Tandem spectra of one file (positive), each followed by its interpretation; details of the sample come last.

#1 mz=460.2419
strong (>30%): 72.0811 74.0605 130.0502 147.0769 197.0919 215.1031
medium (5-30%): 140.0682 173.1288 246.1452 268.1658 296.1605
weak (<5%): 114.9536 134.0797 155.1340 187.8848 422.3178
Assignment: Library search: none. No formula scored well. Fragments with one fitting formula: 130.0502 C5H8NO3+, 74.0605 C3H8NO+, 72.0811 C4H10N+. Elutes at 50 s.

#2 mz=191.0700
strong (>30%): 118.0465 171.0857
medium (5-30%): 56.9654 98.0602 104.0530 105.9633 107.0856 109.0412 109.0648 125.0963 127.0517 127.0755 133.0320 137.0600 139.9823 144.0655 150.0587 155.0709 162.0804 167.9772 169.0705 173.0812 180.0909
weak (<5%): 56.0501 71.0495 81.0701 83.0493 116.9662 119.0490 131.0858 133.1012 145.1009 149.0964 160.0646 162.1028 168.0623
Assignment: Best ion formula, uncertain: C11H11O3+. A better scan would help confirm this. Some main peaks are unassigned, so the spectrum may be mixed. Elutes at 59 s.

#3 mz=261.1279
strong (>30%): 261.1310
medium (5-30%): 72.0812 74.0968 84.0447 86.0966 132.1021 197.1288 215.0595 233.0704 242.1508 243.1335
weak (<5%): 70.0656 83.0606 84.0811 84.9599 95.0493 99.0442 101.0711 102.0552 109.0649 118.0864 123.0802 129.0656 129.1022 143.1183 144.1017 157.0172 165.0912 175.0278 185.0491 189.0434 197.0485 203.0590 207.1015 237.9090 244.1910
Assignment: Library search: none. No formula scored well. Fragments with one fitting formula: 143.1183 C7H15N2O+, 129.0656 C5H9N2O2+, 118.0864 C5H12NO2+, 102.0552 C4H8NO2+, 101.0711 C4H9N2O+, 86.0966 C5H12N+, 84.0811 C5H10N+, 84.0447 C4H6NO+, 83.0606 C4H7N2+, 74.0968 C4H12N+, 72.0812 C4H10N+, 70.0656 C4H8N+. Often a marker: 86.0966 (leucine or isoleucine immonium), 84.0447 (glutamate or glutamine fragment); isomers are possible. Elutes at 41 s.

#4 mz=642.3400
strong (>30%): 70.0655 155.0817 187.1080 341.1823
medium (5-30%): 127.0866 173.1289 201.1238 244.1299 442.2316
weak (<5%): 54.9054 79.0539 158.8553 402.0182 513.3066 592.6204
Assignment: Ion C28H48N7O10+, likely [M+H]+ of C28H47N7O10; structure open. Class: Polypeptides. Elutes at 67 s.
Peak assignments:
- 442.2316 C19H32N5O7+
- 201.1238 C9H17N2O3+
- 187.1080 C8H15N2O3+
- 173.1289 C8H17N2O2+
- 155.0817 C7H11N2O2+
- 127.0866 C6H11N2O+
- 70.0655 C4H8N+
Ranked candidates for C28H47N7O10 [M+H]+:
- 14% CC(NC(=O)C1CCCN1C(=O)CNC(=O)C1CCCN1C(=O)C(NC(=O)C(NC(=O)C(N)C(C)O)C(C)C)C(C)O)C(=O)O (in silico)
- 86% not listed

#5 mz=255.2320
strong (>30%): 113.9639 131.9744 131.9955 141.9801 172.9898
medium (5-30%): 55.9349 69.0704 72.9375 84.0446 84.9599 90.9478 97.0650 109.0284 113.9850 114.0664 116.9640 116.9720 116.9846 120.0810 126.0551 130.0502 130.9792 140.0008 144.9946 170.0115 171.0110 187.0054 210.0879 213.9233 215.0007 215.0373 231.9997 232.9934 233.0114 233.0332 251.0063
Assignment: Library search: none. No formula scored well. Fragments with one fitting formula: 69.0704 C5H9+. Elutes at 32 s.

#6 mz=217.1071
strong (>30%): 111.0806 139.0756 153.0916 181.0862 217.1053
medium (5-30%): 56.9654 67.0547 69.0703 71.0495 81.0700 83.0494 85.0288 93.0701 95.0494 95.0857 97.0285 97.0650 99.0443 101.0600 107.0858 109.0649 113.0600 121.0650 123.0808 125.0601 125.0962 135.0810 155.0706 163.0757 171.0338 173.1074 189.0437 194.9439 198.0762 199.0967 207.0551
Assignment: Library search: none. No formula scored well. Mass differences fit H2O to 199.0967, 2 H2O to 181.0862, 3 H2O to 163.0757, CH2O2 + H2O to 153.0916. Fragments with one fitting formula: 173.1074 C11H13N2+, 107.0858 C8H11+, 95.0857 C7H11+, 93.0701 C7H9+, 85.0288 C4H5O2+, 81.0700 C6H9+, 71.0495 C4H7O+, 69.0703 C5H9+, 67.0547 C5H7+. Elutes at 43 s.

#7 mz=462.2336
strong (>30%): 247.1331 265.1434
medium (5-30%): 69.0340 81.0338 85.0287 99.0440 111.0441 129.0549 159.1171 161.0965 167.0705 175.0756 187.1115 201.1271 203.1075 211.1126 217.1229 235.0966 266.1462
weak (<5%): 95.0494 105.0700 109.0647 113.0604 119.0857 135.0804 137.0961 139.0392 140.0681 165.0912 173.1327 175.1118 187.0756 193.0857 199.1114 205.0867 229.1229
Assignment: [M+NH4]+ of C21H32O10; a weak lead is dihydrophaseic acid 4-O-glucoside, CC(C=CC1(O)C2(C)COC1(C)CC(OC1OC(CO)C(O)C(O)C1O)C2)=CC(=O)O or something close to it. Class: Prenol lipids. Elutes at 86 s.
Peak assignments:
- 265.1434 C15H21O4+
- 247.1331 C15H19O3+
- 235.0966 C13H15O4+
- 217.1229 C14H17O2+
- 211.1126 C15H15O+
- 203.1075 C13H15O2+
- 201.1271 C14H17O+
- 187.1115 C13H15O+
- 175.0756 C11H11O2+
- 167.0705 C9H11O3+
- 161.0965 C11H13O+
- 159.1171 C12H15+
- 129.0549 C6H9O3+
- 111.0441 C6H7O2+
- 99.0440 C5H7O2+
- 85.0287 C4H5O2+
- 81.0338 C5H5O+
- 69.0340 C4H5O+
Ranked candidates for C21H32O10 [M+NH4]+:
- 29% dihydrophaseic acid 4-O-glucoside, CC(C=CC1(O)C2(C)COC1(C)CC(OC1OC(CO)C(O)C(O)C1O)C2)=CC(=O)O
- 71% not listed

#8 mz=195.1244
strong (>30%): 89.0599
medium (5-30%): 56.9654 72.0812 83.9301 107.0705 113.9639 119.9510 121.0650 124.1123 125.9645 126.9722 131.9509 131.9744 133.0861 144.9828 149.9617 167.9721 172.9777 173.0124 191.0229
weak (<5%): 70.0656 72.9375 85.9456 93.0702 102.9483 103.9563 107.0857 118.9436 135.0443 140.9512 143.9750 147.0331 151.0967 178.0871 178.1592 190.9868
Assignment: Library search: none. No formula scored well. Fragments with one fitting formula: 124.1123 C8H14N+, 107.0705 C4H11O3+, 89.0599 C4H9O2+, 72.0812 C4H10N+. Often a marker: 89.0599 (polyethylene glycol unit); isomers are possible. Elutes at 32 s.

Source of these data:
Organism: Homo sapiens
Mass spectrometer: Q Exactive
Clinical group: healthy
Method: C18 positive ESI, Q Exactive
Material: vagina
Extract: ethanol-water (9:1)
Study: Amerindians UrbanizationGradient
